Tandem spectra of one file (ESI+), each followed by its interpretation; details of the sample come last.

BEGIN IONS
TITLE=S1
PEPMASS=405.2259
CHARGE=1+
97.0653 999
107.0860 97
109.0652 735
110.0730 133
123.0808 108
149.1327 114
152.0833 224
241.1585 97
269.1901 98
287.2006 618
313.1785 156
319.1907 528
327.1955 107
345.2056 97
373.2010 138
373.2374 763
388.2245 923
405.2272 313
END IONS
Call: Ion formula probably C23H33O6+. Likely class: Steroids and steroid derivatives. (p = 0.84).
Assigned peaks: 97.0653 C6H9O+; 107.0860 C8H11+; 109.0652 C7H9O+; 123.0808 C8H11O+; 149.1327 C11H17+; 152.0833 C9H12O2+•; 241.1585 C17H21O+; 269.1901 C19H25O+; 287.2006 C19H27O2+; 319.1907 C19H27O4+ (C4H6O2 lost); 405.2272 C23H33O6+ (precursor)

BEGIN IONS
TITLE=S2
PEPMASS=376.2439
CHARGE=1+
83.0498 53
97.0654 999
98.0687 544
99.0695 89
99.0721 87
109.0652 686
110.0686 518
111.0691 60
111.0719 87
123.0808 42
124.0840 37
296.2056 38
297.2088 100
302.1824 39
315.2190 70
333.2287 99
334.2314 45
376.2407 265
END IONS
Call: By mass alone: 109.0652 C7H9O+, 97.0654 C6H9O+, 83.0498 C5H7O+. Formula: undetermined. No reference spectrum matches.

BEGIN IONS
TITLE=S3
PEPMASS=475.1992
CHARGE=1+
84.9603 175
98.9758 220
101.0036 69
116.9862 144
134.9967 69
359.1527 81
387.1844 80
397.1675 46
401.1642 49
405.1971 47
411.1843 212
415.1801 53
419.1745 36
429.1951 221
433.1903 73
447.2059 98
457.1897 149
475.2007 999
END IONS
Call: Neutral losses: H2O to 457.1897, CO to 447.2059, CH2O2 to 429.1951, CH2O2 + H2O to 411.1843. Formula: undetermined. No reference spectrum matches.

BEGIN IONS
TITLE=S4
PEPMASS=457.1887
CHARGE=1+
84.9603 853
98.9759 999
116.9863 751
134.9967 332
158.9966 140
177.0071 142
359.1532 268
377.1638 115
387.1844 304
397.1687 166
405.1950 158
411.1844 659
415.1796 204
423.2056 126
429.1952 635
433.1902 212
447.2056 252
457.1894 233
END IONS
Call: Probably not a sample metabolite as such: calcium adduct ion, CaC16H37N2O8S+. (p = 0.50).

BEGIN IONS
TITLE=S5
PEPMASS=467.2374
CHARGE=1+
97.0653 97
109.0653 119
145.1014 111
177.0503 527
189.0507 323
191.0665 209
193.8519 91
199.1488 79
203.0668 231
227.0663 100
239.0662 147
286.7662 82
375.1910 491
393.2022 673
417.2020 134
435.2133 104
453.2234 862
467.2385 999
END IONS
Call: Neutral losses: CH4O to 435.2133. By mass alone: 145.1014 C11H13+, 109.0653 C7H9O+, 97.0653 C6H9O+. Formula: undetermined. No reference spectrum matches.

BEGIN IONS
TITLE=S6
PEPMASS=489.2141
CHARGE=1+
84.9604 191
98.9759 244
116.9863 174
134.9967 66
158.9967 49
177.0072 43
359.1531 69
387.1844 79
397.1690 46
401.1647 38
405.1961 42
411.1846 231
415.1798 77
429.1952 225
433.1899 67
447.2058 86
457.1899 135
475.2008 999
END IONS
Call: Neutral losses: CH4O to 457.1899, C2H4O2 to 429.1952. Formula: undetermined. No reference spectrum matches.

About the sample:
Instrument: Q Exactive
Study design: Chemical standards on a plate were run to build reference MS/MS spectra for a GNPS library using the MSMS-Chooser workflow. These are re-run samples from plate 2 after an instrument repair. There is no biological comparison.
Preparation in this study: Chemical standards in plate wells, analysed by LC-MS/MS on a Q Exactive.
Material: chemical standards (plate 2)
Method: Q Exactive, re-run after instrument repair
Run type: standard
Dataset: MSMS-Chooser - GNPS00002 CORRECT
